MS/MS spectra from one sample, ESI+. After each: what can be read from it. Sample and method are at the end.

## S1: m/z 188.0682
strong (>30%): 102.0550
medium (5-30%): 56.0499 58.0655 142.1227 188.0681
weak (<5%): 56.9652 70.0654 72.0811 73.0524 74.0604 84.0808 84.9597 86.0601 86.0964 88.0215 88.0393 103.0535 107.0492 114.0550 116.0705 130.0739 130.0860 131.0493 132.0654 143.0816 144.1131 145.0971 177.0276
Likely Phenylalanine, NC(Cc1ccccc1)C(=O)O (C9H11NO2, [M+Na]+). This ion alone may not settle the call. Confidence 0.75. Retention time: 27 s.

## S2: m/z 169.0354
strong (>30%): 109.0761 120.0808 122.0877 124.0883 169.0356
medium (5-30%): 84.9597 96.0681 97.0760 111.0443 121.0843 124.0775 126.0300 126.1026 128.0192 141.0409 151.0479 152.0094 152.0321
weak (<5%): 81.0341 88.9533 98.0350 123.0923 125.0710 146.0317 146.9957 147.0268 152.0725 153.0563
Fragment formulas: 141.0409 C4H5N4O2+, 126.0300 C4H4N3O2+. The ion is C5H5N4O3+. Some main peaks are unassigned, so the spectrum may be mixed. Retention time: 25 s.

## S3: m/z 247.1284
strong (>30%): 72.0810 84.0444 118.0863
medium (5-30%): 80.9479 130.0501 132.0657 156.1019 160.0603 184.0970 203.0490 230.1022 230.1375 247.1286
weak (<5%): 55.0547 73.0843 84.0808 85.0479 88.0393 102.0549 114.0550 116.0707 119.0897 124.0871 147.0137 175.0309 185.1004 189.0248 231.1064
Fragments: 118.0863 C5H12NO2+, 72.0810 C4H10N+. [M+H]+ of C10H18N2O5; best candidate, uncertain: gamma-glutamylvaline, CC(C)C(NC(=O)CCC(N)C(=O)O)C(=O)O. Class: Carboxylic acids and derivatives. Confidence 0.69. Retention time: 25 s.
Possible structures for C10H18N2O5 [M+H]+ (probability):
gamma-glutamylvaline, CC(C)C(NC(=O)CCC(N)C(=O)O)C(=O)O, p=69%
2-amino-5-[[(1S)-1-carboxybutyl]amino]-5-oxopentanoic acid, CCCC(NC(=O)CCC(N)C(=O)O)C(=O)O, p=4%
not listed, p=27%

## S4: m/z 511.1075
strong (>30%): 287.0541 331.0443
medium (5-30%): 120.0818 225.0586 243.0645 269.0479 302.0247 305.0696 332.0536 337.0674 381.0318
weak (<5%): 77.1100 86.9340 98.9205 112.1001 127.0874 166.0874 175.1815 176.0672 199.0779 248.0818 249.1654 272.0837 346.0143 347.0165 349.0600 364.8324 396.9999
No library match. No confident formula. Precursor loses C6H12O6 to 331.0443. Small ions: 120.0818 C8H10N+. Retention time: 24 s.

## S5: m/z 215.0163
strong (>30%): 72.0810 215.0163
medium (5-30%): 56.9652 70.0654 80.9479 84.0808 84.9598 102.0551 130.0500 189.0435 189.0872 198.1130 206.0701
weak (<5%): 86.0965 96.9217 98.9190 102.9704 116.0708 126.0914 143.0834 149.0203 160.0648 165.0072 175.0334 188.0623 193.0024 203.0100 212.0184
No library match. No confident formula. Retention time: 21 s.

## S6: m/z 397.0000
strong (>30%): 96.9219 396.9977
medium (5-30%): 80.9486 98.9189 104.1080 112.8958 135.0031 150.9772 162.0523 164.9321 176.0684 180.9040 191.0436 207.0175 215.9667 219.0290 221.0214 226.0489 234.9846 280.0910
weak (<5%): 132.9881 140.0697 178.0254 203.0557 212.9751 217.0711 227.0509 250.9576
Likely inorganic or metal-containing ion. A better scan would help confirm this. Confidence 0.74. Retention time: 19 s.

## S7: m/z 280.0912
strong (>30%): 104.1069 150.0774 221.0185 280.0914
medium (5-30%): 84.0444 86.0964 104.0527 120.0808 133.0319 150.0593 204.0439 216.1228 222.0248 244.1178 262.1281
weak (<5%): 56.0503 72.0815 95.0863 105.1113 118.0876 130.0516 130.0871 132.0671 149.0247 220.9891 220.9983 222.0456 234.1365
Best ion formula, uncertain: C8H20NNaO6P+. Class: Glycerophospholipids. A better scan would help confirm this. Confidence 0.88. Retention time: 26 s.

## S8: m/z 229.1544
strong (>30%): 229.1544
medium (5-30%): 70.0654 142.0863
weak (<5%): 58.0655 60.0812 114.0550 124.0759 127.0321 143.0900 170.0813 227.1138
Likely Tmap, CC(C(=O)N1CCCC1C(=O)[O-])[N+](C)(C)C (C11H21N2O3, [M]+). Confidence 0.71. Retention time: 21 s.
Possible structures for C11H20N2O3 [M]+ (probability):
Tmap, CC(C(=O)N1CCCC1C(=O)[O-])[N+](C)(C)C, p=71%
not listed, p=29%

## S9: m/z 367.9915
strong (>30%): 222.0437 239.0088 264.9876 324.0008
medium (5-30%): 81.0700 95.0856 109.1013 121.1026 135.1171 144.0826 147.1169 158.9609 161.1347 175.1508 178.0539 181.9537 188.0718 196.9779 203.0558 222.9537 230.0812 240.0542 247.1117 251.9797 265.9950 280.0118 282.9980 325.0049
Likely metal adduct ion. A better scan would help confirm this. Confidence 0.77. Retention time: 26 s.

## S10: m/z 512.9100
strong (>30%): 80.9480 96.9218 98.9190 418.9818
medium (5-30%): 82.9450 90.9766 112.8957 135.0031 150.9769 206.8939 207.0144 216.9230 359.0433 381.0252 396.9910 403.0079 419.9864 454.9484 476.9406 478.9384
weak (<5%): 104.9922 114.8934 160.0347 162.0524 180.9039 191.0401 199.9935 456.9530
Likely inorganic or metal-containing ion. Confidence 0.80. Retention time: 17 s.

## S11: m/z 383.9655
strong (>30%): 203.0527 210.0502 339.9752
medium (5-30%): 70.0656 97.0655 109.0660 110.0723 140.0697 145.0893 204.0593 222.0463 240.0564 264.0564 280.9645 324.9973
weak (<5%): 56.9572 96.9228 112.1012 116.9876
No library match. No confident formula. Precursor loses CO2 to 339.9752. Small ions: 97.0655 C6H9O+, 70.0656 C4H8N+. Retention time: 25 s.

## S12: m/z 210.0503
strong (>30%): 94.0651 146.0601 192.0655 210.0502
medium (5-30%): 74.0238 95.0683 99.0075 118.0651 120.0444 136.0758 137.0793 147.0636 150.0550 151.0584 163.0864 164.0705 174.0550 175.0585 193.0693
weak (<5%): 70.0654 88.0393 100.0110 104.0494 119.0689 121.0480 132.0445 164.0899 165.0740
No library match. No confident formula. Small ions: 99.0075 C4H3O3+, 74.0238 C2H4NO2+. Retention time: 27 s.

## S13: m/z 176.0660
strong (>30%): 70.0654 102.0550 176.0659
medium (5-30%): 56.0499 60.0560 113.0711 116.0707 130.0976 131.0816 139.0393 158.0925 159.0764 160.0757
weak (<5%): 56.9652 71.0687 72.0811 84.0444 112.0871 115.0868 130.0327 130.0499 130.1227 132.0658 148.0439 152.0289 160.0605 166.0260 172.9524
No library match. Tentative formulas, best first: C5H10N3O4+ (score 0.23, explains 56%). Small ions: 113.0711 C5H9N2O+, 102.0550 C4H8NO2+. Retention time: 22 s.

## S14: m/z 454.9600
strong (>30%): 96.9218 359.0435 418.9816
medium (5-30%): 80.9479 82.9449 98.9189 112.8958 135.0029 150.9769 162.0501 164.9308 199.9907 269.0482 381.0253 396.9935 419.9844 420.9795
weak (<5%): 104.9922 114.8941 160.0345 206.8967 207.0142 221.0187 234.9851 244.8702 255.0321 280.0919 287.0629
Likely inorganic or metal-containing ion. Confidence 0.80. Retention time: 17 s.

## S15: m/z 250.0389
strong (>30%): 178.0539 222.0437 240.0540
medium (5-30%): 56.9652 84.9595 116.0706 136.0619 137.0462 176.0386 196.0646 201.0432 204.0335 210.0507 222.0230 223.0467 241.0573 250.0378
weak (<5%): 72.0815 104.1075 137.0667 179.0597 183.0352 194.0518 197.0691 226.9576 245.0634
Probably not a sample metabolite as such: calcium adduct ion, CaC10H12NO4+. Confidence 0.94. Retention time: 27 s.

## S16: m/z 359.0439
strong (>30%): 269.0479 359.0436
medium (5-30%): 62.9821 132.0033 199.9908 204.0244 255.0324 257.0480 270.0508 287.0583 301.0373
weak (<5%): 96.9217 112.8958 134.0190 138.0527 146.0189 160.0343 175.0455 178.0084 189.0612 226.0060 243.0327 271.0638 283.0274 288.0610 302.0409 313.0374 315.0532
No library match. Tentative formulas, best first: C15H11N4O5S+ (score 0.32, explains 89%). Retention time: 17 s.

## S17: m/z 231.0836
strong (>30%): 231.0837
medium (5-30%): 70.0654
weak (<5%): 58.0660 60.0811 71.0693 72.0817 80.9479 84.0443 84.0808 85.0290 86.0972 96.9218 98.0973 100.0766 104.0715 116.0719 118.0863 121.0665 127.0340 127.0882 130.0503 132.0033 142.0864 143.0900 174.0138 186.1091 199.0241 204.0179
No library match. No confident formula. Small ions: 84.0808 C5H10N+, 84.0443 C4H6NO+, 70.0654 C4H8N+. Possible markers: 84.0808 (lysine or pipecolate immonium), 84.0443 (glutamate or glutamine fragment), 70.0654 (proline immonium). Retention time: 20 s.

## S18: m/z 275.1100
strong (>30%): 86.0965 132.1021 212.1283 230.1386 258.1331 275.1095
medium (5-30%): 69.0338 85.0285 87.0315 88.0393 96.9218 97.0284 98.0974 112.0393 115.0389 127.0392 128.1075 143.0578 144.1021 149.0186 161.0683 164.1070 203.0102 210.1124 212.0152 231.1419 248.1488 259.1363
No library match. No confident formula. Small ions: 112.0393 C5H6NO2+, 88.0393 C3H6NO2+, 86.0965 C5H12N+, 85.0285 C4H5O2+, 69.0338 C4H5O+. Possible markers: 86.0965 (leucine or isoleucine immonium). Retention time: 23 s.

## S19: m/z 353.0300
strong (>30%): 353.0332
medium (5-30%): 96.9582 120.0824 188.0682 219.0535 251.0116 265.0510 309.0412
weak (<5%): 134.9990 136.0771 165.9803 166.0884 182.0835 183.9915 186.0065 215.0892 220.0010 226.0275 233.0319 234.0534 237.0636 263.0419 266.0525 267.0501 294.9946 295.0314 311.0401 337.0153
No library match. No confident formula. Precursor loses CO2 to 309.0412. Retention time: 28 s.

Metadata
Organism: Homo sapiens
MS platform: Q Exactive
Preparation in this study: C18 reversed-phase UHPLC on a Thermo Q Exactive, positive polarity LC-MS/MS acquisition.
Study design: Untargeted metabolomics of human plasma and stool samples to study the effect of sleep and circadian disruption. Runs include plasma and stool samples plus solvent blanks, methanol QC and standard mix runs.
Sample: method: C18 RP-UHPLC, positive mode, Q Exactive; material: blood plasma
Title: ONR HumanStudy
